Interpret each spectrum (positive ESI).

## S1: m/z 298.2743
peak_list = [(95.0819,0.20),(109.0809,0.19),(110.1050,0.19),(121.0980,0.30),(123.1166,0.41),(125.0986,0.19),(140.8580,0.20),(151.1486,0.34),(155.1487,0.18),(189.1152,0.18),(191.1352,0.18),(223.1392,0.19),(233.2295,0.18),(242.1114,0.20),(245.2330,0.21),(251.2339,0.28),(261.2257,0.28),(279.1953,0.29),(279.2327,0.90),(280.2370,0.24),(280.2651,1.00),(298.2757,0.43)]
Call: Composition C18H36NO2+; not identified further. Much of the strong signal is not assigned to this ion. RT 4.9 min.

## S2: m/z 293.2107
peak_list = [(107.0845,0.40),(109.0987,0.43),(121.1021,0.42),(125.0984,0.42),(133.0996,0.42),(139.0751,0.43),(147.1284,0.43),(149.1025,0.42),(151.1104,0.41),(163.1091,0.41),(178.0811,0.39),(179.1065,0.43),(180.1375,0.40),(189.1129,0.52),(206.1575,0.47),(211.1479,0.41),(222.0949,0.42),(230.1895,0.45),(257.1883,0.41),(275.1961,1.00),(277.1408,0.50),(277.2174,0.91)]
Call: Ion formula probably C18H29O3+. This scan alone may not settle the call. Much of the strong signal is not assigned to this ion. RT 5.1 min.

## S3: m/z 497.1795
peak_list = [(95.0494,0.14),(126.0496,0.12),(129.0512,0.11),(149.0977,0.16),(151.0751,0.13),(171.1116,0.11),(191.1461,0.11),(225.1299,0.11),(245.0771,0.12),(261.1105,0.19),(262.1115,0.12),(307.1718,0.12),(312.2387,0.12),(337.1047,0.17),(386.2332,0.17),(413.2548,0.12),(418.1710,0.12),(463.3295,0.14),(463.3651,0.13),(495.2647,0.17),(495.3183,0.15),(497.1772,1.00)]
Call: Ion formula probably C25H30NaO9+. This ion alone may not settle the call. RT 5.1 min.

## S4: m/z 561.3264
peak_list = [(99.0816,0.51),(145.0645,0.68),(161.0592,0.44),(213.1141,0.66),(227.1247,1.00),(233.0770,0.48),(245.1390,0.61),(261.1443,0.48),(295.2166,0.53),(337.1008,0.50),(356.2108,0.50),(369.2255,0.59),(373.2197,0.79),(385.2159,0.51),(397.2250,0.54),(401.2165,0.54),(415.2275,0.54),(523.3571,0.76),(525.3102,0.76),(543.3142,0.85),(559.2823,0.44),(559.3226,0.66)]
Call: Ion formula probably C28H49O11+. This scan alone may not settle the call. RT 5.1 min.

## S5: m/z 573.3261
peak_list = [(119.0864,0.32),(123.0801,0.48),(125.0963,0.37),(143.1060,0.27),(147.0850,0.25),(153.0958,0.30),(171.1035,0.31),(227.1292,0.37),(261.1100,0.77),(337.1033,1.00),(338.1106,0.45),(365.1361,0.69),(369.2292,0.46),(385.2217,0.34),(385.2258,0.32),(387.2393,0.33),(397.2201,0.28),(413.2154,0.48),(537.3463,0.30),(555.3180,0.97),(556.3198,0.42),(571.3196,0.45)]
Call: Neutral losses: HCl to 537.3463. Small ions: 125.0963 C8H13O+, 119.0864 C9H11+. RT 5.1 min.

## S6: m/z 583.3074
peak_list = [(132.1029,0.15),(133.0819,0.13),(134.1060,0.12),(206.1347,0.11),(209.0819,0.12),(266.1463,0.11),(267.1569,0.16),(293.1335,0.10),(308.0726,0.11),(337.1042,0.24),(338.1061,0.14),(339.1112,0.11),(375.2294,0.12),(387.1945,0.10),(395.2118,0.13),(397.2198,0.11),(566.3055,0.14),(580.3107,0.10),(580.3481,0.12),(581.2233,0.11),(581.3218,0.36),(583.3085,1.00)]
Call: Ion formula probably C28H48NaO11+. This ion alone may not settle the call. RT 5.1 min.

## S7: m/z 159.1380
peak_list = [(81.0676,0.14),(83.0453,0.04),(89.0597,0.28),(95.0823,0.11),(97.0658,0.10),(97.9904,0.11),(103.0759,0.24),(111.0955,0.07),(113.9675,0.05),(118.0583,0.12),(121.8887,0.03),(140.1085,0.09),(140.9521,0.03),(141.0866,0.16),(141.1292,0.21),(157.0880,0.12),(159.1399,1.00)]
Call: Neutral losses: C4H8 to 103.0759. Small ions: 103.0759 C5H11O2+, 89.0597 C4H9O2+. Commonly read as 89.0597 (polyethylene glycol unit), though other structures fit. RT 5.1 min.

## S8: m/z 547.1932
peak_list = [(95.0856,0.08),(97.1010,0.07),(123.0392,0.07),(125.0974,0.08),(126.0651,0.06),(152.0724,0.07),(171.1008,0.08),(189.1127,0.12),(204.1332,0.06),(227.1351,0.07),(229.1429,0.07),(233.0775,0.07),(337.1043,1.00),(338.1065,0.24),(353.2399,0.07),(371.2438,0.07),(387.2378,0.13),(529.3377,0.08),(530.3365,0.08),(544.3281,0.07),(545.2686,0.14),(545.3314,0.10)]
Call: Small ions: 97.1010 C7H13+, 95.0856 C7H11+. RT 5.1 min.

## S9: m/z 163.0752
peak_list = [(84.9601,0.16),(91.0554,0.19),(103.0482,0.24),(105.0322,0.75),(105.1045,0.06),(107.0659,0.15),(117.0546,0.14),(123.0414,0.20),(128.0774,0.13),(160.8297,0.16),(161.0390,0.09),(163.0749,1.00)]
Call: Composition C10H11O2+; not identified further. This scan alone may not settle the call. RT 5.2 min.

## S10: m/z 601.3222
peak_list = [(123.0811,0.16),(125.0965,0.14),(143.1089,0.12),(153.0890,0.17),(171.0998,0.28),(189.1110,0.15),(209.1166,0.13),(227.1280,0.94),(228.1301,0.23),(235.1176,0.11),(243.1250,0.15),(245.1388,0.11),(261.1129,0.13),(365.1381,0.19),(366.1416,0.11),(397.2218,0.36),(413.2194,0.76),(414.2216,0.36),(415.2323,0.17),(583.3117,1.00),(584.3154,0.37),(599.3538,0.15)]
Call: Neutral losses: H2O to 583.3117. Small ions: 125.0965 C8H13O+, 123.0811 C8H11O+. RT 5.2 min.

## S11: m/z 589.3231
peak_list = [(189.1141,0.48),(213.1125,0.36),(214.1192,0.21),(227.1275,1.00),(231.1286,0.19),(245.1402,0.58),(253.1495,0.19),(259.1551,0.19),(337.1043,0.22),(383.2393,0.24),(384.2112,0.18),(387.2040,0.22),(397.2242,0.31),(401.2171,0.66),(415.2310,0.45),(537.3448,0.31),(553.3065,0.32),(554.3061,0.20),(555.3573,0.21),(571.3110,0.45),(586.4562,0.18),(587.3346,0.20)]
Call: Composition C29H49O12+; not identified further. This scan alone may not settle the call. RT 5.2 min.

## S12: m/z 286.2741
peak_list = [(95.0475,0.03),(107.0835,0.03),(109.1016,0.07,"C8H13+ (C9H23NO2 lost)"),(120.0174,0.03),(125.0938,0.03),(129.0579,0.03),(149.1041,0.04),(169.0806,0.03),(171.1079,0.04),(181.1314,0.03),(190.1086,0.03),(212.8962,0.03),(233.1516,0.03),(238.2525,0.15,"C16H32N+ (CH4O2 lost)"),(250.2516,0.10,"C17H32N+ (2 H2O lost)"),(251.2527,0.04),(267.1931,0.05),(268.2646,1.00,"C17H34NO+ (H2O lost)"),(269.1905,0.03),(269.2688,0.18),(270.2715,0.05),(286.2734,0.12,"precursor")]
Call: Composition C17H36NO2+; not identified further. This scan alone may not settle the call. RT 5.3 min.

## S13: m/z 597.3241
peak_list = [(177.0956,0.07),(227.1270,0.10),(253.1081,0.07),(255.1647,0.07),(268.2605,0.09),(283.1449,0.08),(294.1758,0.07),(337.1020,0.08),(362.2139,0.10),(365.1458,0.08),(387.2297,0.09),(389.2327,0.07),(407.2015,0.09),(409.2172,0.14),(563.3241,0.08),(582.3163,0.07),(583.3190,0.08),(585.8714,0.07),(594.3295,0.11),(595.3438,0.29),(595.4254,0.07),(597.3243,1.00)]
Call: Ion formula probably C29H50NaO11+. This scan alone may not settle the call. RT 5.3 min.

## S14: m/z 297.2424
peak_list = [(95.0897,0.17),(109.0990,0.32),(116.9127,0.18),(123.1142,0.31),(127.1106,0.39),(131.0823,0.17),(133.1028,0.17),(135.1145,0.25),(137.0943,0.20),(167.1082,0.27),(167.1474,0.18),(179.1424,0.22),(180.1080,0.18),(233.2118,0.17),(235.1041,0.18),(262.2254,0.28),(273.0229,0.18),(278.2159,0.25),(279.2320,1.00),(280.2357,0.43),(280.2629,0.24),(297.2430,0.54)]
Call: Composition C18H33O3+; not identified further. Much of the strong signal is not assigned to this ion. RT 5.3 min.

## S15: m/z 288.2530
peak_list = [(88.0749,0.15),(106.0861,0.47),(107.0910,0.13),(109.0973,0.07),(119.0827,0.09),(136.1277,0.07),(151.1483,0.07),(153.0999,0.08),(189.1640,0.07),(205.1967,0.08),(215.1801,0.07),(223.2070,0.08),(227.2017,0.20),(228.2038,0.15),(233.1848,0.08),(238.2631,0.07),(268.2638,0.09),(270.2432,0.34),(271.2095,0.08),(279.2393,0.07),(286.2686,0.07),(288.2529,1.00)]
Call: [M+H]+ of C16H33NO3; a weak lead is Lauryl diethanolamide, CCCCCCCCCCCC(=O)N(CCO)CCO or something close to it. RT 5.3 min.

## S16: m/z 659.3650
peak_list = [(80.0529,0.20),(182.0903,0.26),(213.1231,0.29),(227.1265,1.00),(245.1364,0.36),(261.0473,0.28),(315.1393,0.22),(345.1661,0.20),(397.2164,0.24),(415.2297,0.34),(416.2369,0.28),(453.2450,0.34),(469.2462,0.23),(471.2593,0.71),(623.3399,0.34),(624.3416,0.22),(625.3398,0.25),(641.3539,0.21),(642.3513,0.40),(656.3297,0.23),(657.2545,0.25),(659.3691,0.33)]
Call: Neutral losses: H2O to 641.3539, 2 H2O to 623.3399. RT 5.3 min.

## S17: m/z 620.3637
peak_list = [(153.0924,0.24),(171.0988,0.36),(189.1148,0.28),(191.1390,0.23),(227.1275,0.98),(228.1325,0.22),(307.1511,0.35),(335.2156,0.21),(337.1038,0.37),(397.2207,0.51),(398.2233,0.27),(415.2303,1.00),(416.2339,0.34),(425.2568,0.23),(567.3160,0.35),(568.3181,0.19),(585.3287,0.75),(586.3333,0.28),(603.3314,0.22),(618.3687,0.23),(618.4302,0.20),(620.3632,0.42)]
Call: Composition C30H54NO12+; not identified further. This scan alone may not settle the call. RT 5.4 min.

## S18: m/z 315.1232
peak_list = [(105.0333,0.13,"C7H5O+"),(107.0867,0.05),(127.1320,0.03),(137.0935,0.03),(149.0602,1.00,"C9H9O2+ (C9H10O3 lost)"),(150.0611,0.09),(151.1118,0.04,"C10H15O+ (C8H4O4 lost)"),(179.1441,0.04),(181.2061,0.03),(207.1376,0.03),(225.0789,0.03),(263.2380,0.03),(270.1716,0.03),(277.2164,0.07),(278.2251,0.06),(279.2362,0.04),(281.2106,0.07),(295.0354,0.03),(295.2250,0.13),(296.2297,0.06),(296.8855,0.03),(297.1652,0.03)]
Call: Likely formula C18H18O5 ([M+H]+, ion C18H19O5+). RT 5.4 min.
Ranked candidates for C18H18O5 [M+H]+: Diethylene glycol dibenzoate, O=C(OCCOCCOC(=O)c1ccccc1)c1ccccc1, p=0.34; none of these, p=0.66

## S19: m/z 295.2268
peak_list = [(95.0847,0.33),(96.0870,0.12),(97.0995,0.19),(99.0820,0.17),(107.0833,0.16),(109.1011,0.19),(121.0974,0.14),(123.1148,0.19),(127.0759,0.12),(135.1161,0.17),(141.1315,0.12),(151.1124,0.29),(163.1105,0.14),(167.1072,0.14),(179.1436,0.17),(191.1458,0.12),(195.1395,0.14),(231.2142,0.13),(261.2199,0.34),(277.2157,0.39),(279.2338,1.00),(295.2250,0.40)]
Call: Composition C18H31O3+; not identified further. This scan alone may not settle the call. RT 5.4 min.

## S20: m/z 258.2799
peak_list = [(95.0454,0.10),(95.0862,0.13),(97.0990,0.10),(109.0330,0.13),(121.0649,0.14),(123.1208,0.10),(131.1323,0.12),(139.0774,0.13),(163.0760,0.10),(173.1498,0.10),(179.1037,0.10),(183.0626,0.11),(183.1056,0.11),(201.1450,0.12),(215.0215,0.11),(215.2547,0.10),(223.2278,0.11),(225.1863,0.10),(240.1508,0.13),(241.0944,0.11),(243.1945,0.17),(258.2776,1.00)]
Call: Ion formula probably C16H36NO+. Much of the strong signal is not assigned to this ion. RT 5.4 min.

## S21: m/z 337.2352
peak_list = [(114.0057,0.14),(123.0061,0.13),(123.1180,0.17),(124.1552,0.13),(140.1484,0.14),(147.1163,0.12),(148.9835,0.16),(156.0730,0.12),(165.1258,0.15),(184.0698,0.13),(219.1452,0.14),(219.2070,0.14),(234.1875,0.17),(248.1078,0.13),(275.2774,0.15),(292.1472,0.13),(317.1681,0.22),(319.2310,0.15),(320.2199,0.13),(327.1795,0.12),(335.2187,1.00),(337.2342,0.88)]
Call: Small ions: 147.1163 C11H15+. RT 5.4 min.

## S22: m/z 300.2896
peak_list = [(81.0694,0.05,"C6H9+"),(95.0847,0.06,"C7H11+"),(97.1023,0.06),(109.0997,0.07),(113.0942,0.05),(133.1008,0.06,"C10H13+ (C8H25NO2 lost)"),(141.1279,0.04),(149.1339,0.05),(151.1509,0.04),(155.1409,0.07),(179.1811,0.04),(238.2573,0.06),(252.2695,0.09,"C17H34N+ (CH4O2 lost)"),(253.1950,0.08),(253.2527,0.07,"C17H33O+ (CH5NO lost)"),(263.2380,0.06),(264.2689,0.08,"C18H34N+ (2 H2O lost)"),(281.2520,0.04),(282.1170,0.04),(282.2794,1.00,"C18H36NO+ (H2O lost)"),(283.2839,0.23),(300.2882,0.07,"precursor")]
Call: Likely formula C18H37NO2 ([M+H]+, ion C18H38NO2+). RT 5.6 min.

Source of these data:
Organism: Homo sapiens
MS platform: maXis
Preparation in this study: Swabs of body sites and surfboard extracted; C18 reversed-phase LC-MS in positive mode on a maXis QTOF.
Sample metadata: material: skin swab: Foot; method: C18 reversed phase, positive mode, maXis
Title: Surferbiome Ireland
MassIVE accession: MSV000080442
